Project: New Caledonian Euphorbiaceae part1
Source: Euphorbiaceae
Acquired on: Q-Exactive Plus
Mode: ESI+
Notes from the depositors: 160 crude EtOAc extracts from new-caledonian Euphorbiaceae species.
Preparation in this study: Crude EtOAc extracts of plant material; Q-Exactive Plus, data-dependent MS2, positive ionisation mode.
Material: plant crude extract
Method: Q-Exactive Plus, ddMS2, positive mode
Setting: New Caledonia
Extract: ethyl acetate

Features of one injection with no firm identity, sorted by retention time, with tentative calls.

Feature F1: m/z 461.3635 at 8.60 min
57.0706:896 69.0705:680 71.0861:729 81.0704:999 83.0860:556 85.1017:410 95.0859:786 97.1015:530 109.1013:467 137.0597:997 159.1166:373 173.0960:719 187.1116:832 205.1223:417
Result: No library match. Formula: undetermined. Fragments with one fitting formula: 159.1166 C12H15+, 109.1013 C8H13+, 97.1015 C7H13+, 95.0859 C7H11+, 85.1017 C6H13+, 83.0860 C6H11+, 81.0704 C6H9+, 71.0861 C5H11+, 69.0705 C5H9+, 57.0706 C4H9+.

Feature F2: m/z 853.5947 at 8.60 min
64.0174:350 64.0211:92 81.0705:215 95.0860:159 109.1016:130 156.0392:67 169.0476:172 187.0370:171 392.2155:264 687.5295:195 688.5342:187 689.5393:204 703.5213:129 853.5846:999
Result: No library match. Formula: undetermined. Fragments with one fitting formula: 109.1016 C8H13+, 95.0860 C7H11+, 81.0705 C6H9+.

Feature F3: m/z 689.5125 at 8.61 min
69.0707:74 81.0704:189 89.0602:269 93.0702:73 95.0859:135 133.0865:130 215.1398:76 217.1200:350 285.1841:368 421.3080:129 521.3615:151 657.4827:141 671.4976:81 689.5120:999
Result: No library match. Formula: undetermined. Fragments with one fitting formula: 95.0859 C7H11+, 93.0702 C7H9+, 89.0602 C4H9O2+, 81.0704 C6H9+.

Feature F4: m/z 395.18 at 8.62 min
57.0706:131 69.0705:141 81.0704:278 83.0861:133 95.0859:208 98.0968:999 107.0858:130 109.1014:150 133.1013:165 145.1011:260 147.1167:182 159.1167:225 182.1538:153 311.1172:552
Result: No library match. Formula: undetermined. Fragments with one fitting formula: 159.1167 C12H15+, 145.1011 C11H13+, 109.1014 C8H13+, 107.0858 C8H11+, 98.0968 C6H12N+, 95.0859 C7H11+, 83.0861 C6H11+, 81.0704 C6H9+, 69.0705 C5H9+, 57.0706 C4H9+.

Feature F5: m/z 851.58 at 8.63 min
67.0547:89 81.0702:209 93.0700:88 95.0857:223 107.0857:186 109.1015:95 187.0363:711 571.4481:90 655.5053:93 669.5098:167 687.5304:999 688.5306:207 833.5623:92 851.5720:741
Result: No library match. Formula: undetermined. Fragments with one fitting formula: 109.1015 C8H13+, 107.0857 C8H11+, 95.0857 C7H11+, 93.0700 C7H9+, 81.0702 C6H9+, 67.0547 C5H7+.

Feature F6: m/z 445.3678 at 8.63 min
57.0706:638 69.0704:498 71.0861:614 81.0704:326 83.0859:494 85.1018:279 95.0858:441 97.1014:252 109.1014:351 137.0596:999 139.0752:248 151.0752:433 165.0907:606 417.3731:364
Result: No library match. Formula: undetermined. Fragments with one fitting formula: 109.1014 C8H13+, 97.1014 C7H13+, 95.0858 C7H11+, 85.1018 C6H13+, 83.0859 C6H11+, 81.0704 C6H9+, 71.0861 C5H11+, 69.0704 C5H9+.

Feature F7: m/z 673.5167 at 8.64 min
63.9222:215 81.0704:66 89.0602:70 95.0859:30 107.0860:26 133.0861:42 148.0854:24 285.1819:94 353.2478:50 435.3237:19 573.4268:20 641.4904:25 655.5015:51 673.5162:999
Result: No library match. Formula: undetermined. Fragments with one fitting formula: 107.0860 C8H11+, 95.0859 C7H11+, 89.0602 C4H9O2+, 81.0704 C6H9+.

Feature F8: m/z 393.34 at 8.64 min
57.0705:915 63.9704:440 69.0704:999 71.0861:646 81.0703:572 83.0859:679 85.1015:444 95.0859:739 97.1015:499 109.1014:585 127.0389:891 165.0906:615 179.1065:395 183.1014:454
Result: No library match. Formula: undetermined. Fragments with one fitting formula: 127.0389 C6H7O3+, 109.1014 C8H13+, 97.1015 C7H13+, 95.0859 C7H11+, 85.1015 C6H13+, 83.0859 C6H11+, 81.0703 C6H9+, 71.0861 C5H11+, 69.0704 C5H9+, 57.0705 C4H9+.

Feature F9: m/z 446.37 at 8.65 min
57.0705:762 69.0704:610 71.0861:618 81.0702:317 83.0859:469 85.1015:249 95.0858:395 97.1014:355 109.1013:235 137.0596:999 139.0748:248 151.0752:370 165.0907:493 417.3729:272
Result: Tentative composition C29H49O3+. What was isolated is the M+1 isotope of that ion.

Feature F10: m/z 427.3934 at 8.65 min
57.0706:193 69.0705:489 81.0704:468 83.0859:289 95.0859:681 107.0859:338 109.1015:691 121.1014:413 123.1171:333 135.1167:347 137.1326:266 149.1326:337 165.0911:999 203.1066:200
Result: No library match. Formula: undetermined. Fragments with one fitting formula: 149.1326 C11H17+, 137.1326 C10H17+, 123.1171 C9H15+, 109.1015 C8H13+, 107.0859 C8H11+, 95.0859 C7H11+, 83.0859 C6H11+, 81.0704 C6H9+, 69.0705 C5H9+.

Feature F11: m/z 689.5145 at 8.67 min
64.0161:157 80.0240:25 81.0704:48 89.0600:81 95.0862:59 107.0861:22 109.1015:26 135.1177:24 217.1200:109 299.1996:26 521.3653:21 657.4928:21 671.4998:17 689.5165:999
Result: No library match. Formula: undetermined. Fragments with one fitting formula: 109.1015 C8H13+, 107.0861 C8H11+, 95.0862 C7H11+, 89.0600 C4H9O2+, 81.0704 C6H9+, 80.0240 C3H2N3+.

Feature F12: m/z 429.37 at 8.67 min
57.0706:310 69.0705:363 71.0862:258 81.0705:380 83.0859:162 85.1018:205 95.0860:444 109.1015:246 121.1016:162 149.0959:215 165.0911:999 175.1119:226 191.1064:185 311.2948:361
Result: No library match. Formula: undetermined. Fragments with one fitting formula: 149.0959 C10H13O+, 109.1015 C8H13+, 95.0860 C7H11+, 85.1018 C6H13+, 83.0859 C6H11+, 81.0705 C6H9+, 71.0862 C5H11+, 69.0705 C5H9+.

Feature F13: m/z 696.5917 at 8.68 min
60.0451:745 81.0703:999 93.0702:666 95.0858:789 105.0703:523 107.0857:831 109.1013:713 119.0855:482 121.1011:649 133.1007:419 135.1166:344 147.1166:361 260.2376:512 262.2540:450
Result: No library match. Formula: undetermined. Fragments with one fitting formula: 119.0855 C9H11+, 109.1013 C8H13+, 107.0857 C8H11+, 105.0703 C8H9+, 95.0858 C7H11+, 93.0702 C7H9+, 81.0703 C6H9+, 60.0451 C2H6NO+.

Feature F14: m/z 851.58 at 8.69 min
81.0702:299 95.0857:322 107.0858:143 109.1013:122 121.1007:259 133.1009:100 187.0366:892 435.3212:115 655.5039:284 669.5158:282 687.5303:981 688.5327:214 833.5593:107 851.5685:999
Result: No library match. Formula: undetermined. Fragments with one fitting formula: 109.1013 C8H13+, 107.0858 C8H11+, 95.0857 C7H11+, 81.0702 C6H9+.

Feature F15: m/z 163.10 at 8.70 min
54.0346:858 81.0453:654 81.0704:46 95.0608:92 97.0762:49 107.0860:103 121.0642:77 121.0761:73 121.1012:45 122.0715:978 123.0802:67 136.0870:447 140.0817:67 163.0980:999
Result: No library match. Formula: undetermined. Fragments with one fitting formula: 122.0715 C6H8N3+, 107.0860 C8H11+, 95.0608 C5H7N2+, 81.0453 C4H5N2+.

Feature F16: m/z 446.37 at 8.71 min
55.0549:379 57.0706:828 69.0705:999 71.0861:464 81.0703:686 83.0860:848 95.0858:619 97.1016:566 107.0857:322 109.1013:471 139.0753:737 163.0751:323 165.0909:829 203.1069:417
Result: Tentative composition C29H49O3+. What was isolated is the M+1 isotope of that ion.

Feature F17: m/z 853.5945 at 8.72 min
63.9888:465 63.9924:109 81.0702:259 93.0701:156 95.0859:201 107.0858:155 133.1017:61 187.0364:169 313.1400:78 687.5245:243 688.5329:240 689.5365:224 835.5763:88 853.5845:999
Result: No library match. Formula: undetermined. Fragments with one fitting formula: 107.0858 C8H11+, 95.0859 C7H11+, 93.0701 C7H9+, 81.0702 C6H9+.

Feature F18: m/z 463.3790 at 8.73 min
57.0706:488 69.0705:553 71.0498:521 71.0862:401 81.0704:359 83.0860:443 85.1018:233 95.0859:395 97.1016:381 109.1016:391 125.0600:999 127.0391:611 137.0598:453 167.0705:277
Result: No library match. Formula: undetermined. Fragments with one fitting formula: 127.0391 C6H7O3+, 125.0600 C7H9O2+, 109.1016 C8H13+, 97.1016 C7H13+, 95.0859 C7H11+, 85.1018 C6H13+, 83.0860 C6H11+, 81.0704 C6H9+, 71.0862 C5H11+, 71.0498 C4H7O+, 69.0705 C5H9+.

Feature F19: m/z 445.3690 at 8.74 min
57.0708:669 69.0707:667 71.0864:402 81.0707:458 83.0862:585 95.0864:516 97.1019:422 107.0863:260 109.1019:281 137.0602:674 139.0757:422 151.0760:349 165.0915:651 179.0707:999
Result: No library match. Formula: undetermined. Fragments with one fitting formula: 165.0915 C10H13O2+, 151.0760 C9H11O2+, 139.0757 C8H11O2+, 137.0602 C8H9O2+, 109.1019 C8H13+, 107.0863 C8H11+, 97.1019 C7H13+, 83.0862 C6H11+.

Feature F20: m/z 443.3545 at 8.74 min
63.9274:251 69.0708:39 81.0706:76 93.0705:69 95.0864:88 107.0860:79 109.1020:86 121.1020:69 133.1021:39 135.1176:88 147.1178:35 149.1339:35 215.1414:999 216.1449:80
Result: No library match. Formula: undetermined. Fragments with one fitting formula: 107.0860 C8H11+, 93.0705 C7H9+.

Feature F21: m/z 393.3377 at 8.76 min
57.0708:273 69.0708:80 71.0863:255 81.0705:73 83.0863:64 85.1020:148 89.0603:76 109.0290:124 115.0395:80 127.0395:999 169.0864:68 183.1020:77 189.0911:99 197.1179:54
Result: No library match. Formula: undetermined. Fragments with one fitting formula: 169.0864 C9H13O3+, 127.0395 C6H7O3+, 115.0395 C5H7O3+, 109.0290 C6H5O2+, 89.0603 C4H9O2+, 81.0705 C6H9+.

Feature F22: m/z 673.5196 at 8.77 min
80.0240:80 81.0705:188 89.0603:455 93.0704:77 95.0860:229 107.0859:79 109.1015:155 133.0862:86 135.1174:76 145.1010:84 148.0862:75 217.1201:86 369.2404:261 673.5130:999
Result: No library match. Formula: undetermined. Fragments with one fitting formula: 145.1010 C11H13+, 109.1015 C8H13+, 107.0859 C8H11+, 95.0860 C7H11+, 93.0704 C7H9+, 89.0603 C4H9O2+, 81.0705 C6H9+, 80.0240 C3H2N3+.

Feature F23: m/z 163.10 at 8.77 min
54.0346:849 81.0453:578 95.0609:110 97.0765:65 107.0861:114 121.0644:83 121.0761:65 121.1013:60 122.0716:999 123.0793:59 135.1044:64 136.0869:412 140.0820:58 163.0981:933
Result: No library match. Formula: undetermined. Fragments with one fitting formula: 122.0716 C6H8N3+, 107.0861 C8H11+, 95.0609 C5H7N2+, 81.0453 C4H5N2+.

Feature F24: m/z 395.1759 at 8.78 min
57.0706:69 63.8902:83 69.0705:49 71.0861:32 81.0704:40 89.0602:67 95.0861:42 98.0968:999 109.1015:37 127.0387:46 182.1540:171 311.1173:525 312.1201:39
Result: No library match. Formula: undetermined. Fragments with one fitting formula: 98.0968 C6H12N+, 89.0602 C4H9O2+.

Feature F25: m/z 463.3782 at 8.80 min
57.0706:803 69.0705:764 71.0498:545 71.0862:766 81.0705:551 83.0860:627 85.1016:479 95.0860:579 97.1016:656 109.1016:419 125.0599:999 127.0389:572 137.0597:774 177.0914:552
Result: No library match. Formula: undetermined. Fragments with one fitting formula: 127.0389 C6H7O3+, 125.0599 C7H9O2+, 109.1016 C8H13+, 97.1016 C7H13+, 95.0860 C7H11+, 85.1016 C6H13+, 83.0860 C6H11+, 81.0705 C6H9+, 71.0862 C5H11+, 71.0498 C4H7O+, 69.0705 C5H9+.

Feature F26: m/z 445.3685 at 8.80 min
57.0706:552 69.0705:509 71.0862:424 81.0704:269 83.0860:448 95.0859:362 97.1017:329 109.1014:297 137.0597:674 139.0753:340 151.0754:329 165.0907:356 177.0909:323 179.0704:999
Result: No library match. Formula: undetermined. Fragments with one fitting formula: 109.1014 C8H13+, 97.1017 C7H13+, 95.0859 C7H11+, 83.0860 C6H11+, 81.0704 C6H9+, 71.0862 C5H11+, 69.0705 C5H9+.

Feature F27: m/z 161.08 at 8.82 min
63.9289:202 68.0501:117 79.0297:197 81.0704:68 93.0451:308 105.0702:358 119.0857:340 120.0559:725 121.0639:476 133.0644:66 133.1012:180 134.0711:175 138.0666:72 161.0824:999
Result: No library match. Formula: undetermined. Fragments with one fitting formula: 134.0711 C7H8N3+, 93.0451 C5H5N2+, 81.0704 C6H9+, 79.0297 C4H3N2+, 68.0501 C4H6N+.

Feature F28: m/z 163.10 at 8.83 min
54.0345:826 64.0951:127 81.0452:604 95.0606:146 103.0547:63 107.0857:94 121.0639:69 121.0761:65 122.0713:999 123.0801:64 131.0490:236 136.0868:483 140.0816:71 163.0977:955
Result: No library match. Formula: undetermined. Fragments with one fitting formula: 107.0857 C8H11+, 103.0547 C8H7+, 95.0606 C5H7N2+, 81.0452 C4H5N2+, 54.0345 C3H4N+.

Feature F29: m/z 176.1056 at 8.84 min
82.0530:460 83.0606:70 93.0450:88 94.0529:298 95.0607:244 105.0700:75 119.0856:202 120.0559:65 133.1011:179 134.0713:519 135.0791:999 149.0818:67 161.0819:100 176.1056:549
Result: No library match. Formula: undetermined. Fragments with one fitting formula: 134.0713 C7H8N3+, 120.0559 C6H6N3+, 119.0856 C9H11+, 105.0700 C8H9+.
